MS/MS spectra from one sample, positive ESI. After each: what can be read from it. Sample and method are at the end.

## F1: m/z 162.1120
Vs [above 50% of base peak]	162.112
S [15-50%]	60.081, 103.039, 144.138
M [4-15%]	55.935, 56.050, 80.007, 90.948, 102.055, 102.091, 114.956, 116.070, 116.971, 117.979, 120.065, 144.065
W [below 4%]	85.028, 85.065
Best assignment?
Ion formula C7H16NO3+; adduct and structure open. Retention time: 2.5 min.
Peaks: 56.050 C3H6N+; 60.081 C3H10N+; 85.028 C4H5O2+ loss of C3H11NO; 85.065 C5H9O+ loss of C2H7NO2; 102.055 C4H8NO2+ loss of C3H8O; 102.091 C5H12NO+ loss of C2H4O2; 103.039 C4H7O3+ loss of C3H9N; 116.070 C5H10NO2+ loss of C2H6O; 120.065 C4H10NO3+ loss of C3H6; 162.112 C7H16NO3+ (precursor)

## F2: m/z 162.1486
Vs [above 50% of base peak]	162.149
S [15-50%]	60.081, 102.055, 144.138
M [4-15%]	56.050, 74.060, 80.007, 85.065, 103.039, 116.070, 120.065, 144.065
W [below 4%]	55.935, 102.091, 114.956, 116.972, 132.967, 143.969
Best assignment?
Tentative composition C8H20NO2+. Retention time: 2.6 min.

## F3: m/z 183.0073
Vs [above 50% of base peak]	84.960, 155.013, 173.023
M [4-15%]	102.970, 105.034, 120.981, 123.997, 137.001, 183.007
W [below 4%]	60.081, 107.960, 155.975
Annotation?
Probably not a sample metabolite as such: calcium adduct ion, CaC5H7N2O3+. Retention time: 2.6 min.

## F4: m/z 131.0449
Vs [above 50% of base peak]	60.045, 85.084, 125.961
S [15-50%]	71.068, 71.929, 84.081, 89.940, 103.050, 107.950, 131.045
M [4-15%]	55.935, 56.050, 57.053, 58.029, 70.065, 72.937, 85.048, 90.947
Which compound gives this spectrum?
Tentative composition C4H7N2O3+. This ion alone may not settle the call. Much of the strong signal is not assigned to this ion. Retention time: 2.7 min.

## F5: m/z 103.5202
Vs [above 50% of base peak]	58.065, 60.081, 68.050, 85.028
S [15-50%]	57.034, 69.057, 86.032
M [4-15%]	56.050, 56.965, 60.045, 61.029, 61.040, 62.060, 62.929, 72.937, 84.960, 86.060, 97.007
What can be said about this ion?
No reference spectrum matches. Formula: undetermined. Retention time: 2.7 min.

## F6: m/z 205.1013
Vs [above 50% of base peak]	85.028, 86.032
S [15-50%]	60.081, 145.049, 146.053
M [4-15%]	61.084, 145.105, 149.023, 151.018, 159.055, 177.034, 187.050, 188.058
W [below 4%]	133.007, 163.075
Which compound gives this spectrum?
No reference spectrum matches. Formula: undetermined. By mass alone: 85.028 C4H5O2+, 60.081 C3H10N+. Retention time: 2.7 min.

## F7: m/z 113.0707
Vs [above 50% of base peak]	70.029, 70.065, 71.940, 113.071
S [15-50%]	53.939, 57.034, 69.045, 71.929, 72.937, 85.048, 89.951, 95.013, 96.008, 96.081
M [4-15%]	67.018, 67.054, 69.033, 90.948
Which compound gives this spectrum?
Ion formula C5H9N2O+; adduct and structure open. Retention time: 2.8 min.

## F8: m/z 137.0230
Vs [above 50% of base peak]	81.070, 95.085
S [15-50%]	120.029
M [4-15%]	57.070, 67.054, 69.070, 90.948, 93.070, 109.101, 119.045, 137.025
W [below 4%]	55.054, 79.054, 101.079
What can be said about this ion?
Tentative composition C7H5O3+. Possibly formed in the source. Much of the strong signal is not assigned to this ion. Retention time: 2.8 min.

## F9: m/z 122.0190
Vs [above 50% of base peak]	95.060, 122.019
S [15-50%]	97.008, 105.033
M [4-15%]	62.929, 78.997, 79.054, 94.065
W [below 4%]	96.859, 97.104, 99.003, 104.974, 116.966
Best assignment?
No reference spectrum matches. Formula: undetermined. Retention time: 2.9 min.

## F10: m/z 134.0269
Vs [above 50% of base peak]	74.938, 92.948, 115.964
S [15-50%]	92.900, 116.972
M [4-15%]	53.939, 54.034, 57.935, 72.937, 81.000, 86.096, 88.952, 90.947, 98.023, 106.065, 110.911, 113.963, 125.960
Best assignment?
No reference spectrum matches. Formula: undetermined. By mass alone: 54.034 C3H4N+. Retention time: 3.0 min.

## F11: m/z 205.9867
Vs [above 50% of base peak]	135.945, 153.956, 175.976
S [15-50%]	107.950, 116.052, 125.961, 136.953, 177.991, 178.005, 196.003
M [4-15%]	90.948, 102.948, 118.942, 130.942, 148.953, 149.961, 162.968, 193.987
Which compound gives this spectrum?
Likely inorganic or metal-containing ion. Retention time: 3.0 min.

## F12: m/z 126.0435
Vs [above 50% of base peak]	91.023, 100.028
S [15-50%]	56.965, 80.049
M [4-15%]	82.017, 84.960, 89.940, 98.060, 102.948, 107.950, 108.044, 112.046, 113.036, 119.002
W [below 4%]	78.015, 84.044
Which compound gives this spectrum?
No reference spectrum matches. Formula: undetermined. By mass alone: 80.049 C5H6N+. Retention time: 3.0 min.

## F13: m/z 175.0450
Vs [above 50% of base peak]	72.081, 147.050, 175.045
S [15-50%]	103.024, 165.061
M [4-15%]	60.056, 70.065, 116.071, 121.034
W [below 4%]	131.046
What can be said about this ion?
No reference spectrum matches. Formula: undetermined. Losses from the precursor: CO to 147.050. Retention time: 3.1 min.

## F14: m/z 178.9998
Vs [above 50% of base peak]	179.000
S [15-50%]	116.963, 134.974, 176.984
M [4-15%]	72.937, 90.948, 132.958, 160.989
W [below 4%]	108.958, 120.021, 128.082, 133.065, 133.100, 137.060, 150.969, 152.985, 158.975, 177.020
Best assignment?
Likely inorganic or metal-containing ion. Retention time: 3.1 min.

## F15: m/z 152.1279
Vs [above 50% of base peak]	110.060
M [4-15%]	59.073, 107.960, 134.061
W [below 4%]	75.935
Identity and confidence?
Tentative composition C6H18NO3+. This ion alone may not settle the call. Retention time: 3.1 min.

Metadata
Organism or sample type: Homo sapiens
This injection: material: serum (reference material SRM 971); method: LC-MS/MS positive, data-dependent MS2 setting IE2
Dataset: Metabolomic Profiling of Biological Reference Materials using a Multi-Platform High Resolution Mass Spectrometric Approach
